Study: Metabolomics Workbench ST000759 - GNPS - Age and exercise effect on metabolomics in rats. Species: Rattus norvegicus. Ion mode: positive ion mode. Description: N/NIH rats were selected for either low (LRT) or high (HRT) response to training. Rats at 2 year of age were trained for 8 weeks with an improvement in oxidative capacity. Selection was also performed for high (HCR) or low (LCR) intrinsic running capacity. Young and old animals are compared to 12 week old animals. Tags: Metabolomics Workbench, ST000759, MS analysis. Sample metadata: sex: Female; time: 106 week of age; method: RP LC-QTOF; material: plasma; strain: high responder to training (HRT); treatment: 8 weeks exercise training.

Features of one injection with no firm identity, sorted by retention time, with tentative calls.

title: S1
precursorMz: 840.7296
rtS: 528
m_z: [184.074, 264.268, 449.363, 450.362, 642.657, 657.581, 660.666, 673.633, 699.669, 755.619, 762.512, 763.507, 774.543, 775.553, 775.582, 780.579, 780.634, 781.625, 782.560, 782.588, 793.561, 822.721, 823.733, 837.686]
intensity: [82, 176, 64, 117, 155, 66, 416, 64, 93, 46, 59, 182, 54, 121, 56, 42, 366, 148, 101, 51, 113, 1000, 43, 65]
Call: Ion C50H98NO8+, likely [M+H]+ of C50H97NO8; structure open. Class: Sphingolipids. This scan alone may not settle the call. Estimated probability 0.92.
Peaks: 264.268 C18H34N+; 449.363 C28H49O4+; 642.657 C44H84NO+; 660.666 C44H86NO2+; 673.633 C41H85O6+; 699.669 C47H87O3+; 822.721 C50H96NO7+ (loss of H2O)

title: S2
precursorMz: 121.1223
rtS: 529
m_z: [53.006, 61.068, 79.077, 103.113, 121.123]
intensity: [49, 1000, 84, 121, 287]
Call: Tentative composition C6H17O2+. Much of the strong signal is not assigned to this ion.

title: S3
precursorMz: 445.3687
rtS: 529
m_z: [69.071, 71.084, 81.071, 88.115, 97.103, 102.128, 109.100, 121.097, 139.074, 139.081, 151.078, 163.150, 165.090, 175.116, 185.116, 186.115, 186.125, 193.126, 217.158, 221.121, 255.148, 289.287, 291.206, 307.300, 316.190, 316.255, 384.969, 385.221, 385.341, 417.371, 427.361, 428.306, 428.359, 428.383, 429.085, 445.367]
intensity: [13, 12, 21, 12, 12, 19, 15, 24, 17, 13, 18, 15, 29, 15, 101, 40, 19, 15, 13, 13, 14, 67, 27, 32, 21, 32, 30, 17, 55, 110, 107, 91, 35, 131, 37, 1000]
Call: Tentative composition C29H49O3+.
